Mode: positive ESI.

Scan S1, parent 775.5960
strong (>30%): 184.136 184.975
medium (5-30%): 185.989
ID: A weak lead: PC 34:2, C42H80NO8P, [M+NH4]+. A better scan would help confirm this. Retention time: 1777 s.

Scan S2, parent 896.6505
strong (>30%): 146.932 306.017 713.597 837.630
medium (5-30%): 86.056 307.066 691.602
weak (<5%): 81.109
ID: Tentative composition C52H92NNaO7P+. A better scan would help confirm this. Retention time: 1777 s.

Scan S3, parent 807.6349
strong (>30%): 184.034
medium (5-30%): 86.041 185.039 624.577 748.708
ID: Tentative composition C45H89N2NaO6P+. This ion alone may not settle the call. Retention time: 1777 s.

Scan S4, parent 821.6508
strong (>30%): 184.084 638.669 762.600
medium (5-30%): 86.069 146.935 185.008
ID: C46H91N2NaO6P+; most likely C46H91N2O6P as [M+Na]+. No structure assigned. A better scan would help confirm this. Retention time: 1777 s.
Peak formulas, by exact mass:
- 184.084 C8H12N2O3+•

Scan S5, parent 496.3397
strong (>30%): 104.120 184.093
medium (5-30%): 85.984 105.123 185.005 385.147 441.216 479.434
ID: The ion is C24H51NO7P+. A better scan would help confirm this. Much of the strong signal is not assigned to this ion. Retention time: 1777 s.

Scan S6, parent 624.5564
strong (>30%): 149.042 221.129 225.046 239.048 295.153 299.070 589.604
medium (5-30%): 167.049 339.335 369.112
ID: Tentative composition C38H74NO5+. A better scan would help confirm this. Retention time: 1777 s.

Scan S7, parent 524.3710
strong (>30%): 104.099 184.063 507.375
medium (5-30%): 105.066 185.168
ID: The ion is C26H55NO7P+. A better scan would help confirm this. Much of the strong signal is not assigned to this ion. Retention time: 1777 s.

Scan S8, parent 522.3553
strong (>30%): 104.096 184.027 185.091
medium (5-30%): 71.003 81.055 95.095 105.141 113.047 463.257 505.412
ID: The ion is C26H53NO7P+. A better scan would help confirm this. Much of the strong signal is not assigned to this ion. Retention time: 1778 s.

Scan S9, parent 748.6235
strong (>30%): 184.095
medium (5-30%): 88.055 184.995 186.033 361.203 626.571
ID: Tentative composition C42H87NO7P+. A better scan would help confirm this. Retention time: 1779 s.

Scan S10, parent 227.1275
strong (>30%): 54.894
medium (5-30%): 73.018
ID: The ion is C12H19O4+. A better scan would help confirm this. Much of the strong signal is not assigned to this ion. Retention time: 1779 s.

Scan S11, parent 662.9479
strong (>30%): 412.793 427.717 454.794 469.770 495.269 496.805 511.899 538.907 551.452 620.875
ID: Reads as inorganic or metal-containing ion. Retention time: 1779 s.

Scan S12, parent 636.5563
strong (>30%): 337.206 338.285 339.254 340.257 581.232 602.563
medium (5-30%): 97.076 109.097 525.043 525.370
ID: Tentative composition C39H74NO5+. A better scan would help confirm this. Much of the strong signal is not assigned to this ion. Retention time: 1779 s.

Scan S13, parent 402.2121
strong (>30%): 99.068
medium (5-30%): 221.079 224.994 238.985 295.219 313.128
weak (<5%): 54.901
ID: Reads as siloxane background ion. A better scan would help confirm this. Retention time: 1779 s.

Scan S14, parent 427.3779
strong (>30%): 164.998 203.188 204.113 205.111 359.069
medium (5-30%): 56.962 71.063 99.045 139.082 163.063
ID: The ion is C26H51O4+. A better scan would help confirm this. Much of the strong signal is not assigned to this ion. Retention time: 1779 s.

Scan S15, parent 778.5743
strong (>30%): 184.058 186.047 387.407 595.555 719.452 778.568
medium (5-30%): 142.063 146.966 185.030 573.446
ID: Tentative composition C45H81NO7P+. Retention time: 1780 s.

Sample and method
Organism or sample type: Homo sapiens
Mass spectrometer: Orbitrap Eclipse
Preparation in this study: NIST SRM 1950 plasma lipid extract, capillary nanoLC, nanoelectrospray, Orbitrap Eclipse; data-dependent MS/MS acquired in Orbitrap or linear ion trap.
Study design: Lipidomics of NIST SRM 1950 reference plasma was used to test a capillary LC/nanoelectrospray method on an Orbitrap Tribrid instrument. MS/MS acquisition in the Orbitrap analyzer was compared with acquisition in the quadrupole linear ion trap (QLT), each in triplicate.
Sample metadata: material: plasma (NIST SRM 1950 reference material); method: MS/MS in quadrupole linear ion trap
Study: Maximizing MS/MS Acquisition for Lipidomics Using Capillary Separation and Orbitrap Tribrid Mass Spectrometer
Keywords: lipidomics, nanoLC, tribrid instrument
Accession: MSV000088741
